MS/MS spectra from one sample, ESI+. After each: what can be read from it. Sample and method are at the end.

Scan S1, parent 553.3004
(81.0704,277) "C6H9+"; (99.0808,421) "C6H11O+";
(105.0702,253) "C8H9+"; (119.0856,199) "C9H11+";
(135.1167,115) "C10H15+"; (139.1118,165) "C9H15O+";
(159.1167,141) "C12H15+"; (161.1324,999) "C12H17+";
(175.1481,156) "C13H19+"; (177.1637,174) "C13H21+";
(201.1636,175) "C15H21+"; (206.1666,161) "C14H22O+•";
(213.1635,290) "C16H21+"; (217.1948,152) "C16H25+";
(219.1742,588) "C15H23O+"; (269.2262,456) "C20H29+";
(287.2367,848) "C20H31O+"; (553.3005,403) "precursor"
Which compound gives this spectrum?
Likely C=C1C(OC2OC(CO)C(O)C(O)C2O)CC2C(C)(C)C(O)CCC2(C)C1CCC(C)=CCOC(=O)CC(=O)O or a close isomer (C29H46O11, [M+H-H2O]+). Class: Prenol lipids. It comes off at 385 s.
Possible structures for C29H46O11 [M+H-H2O]+ (probability): C=C1C(OC2OC(CO)C(O)C(O)C2O)CC2C(C)(C)C(O)CCC2(C)C1CCC(C)=CCOC(=O)CC(=O)O: 27% | something else: 73%

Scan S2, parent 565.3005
(85.0290,34); (85.0653,35);
(97.0288,70) "C5H5O2+"; (99.0444,28);
(105.0187,30); (127.0391,125) "C6H7O3+";
(145.0496,66) "C6H9O4+"; (147.1167,56) "C11H15+";
(161.1324,29); (191.1428,29);
(203.1431,74) "C14H19O+"; (215.1793,33);
(225.1639,27); (231.0499,65) "C9H11O7+";
(255.2102,75) "C19H27+"; (281.2262,264) "C21H29+";
(299.2368,999) "C21H31O+"; (317.2473,132) "C21H33O2+"
What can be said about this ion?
C30H45O10+; most likely C30H44O10 as [M+H]+. No structure assigned. Class: Steroids and steroid derivatives. It comes off at 386 s.
Possible structures for C30H44O10 [M+H]+ (probability): CC(=O)C1CCC2C3CC=C4CC(OC5OC(COC(=O)CC(=O)O)C(O)C(O)C5O)CCC4(C)C3CCC12C (in silico): 19% | something else: 81%

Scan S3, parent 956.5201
(67.0548,39); (69.0342,145) "C4H5O+";
(85.0288,39); (95.0495,411) "C6H7O+";
(97.0652,587) "C6H9O+"; (113.0599,999) "C6H9O2+";
(115.0755,42) "C6H11O2+"; (145.0858,494) "C7H13O3+";
(181.0853,42) "C10H13O3+"; (207.1014,46) "C12H15O3+";
(225.1119,134) "C12H17O4+"; (229.1583,115) "C16H21O+";
(239.0912,39); (247.1696,95) "C16H23O2+";
(275.1122,89) "C12H19O7+"; (309.1842,102) "C21H25O2+";
(327.1951,118) "C21H27O3+"; (345.2060,211) "C21H29O4+"
Which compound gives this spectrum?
[M+NH4]+ of C48H74O18; a weak lead is COC1CC(OC2CC3=CCC4C(=O)C(C)(c5ccoc5C)CCC4C3(C)CC2O)OC(C)C1OC1CC(OC)C(OC2CC(OC)C(OC3OC(CO)C(O)C(O)C3O)C(C)O2)C(C)O1 or something close to it. It comes off at 380 s.

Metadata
Species: Pachypodium succulentum
Mass spectrometer: Orbitrap Fusion
Sample: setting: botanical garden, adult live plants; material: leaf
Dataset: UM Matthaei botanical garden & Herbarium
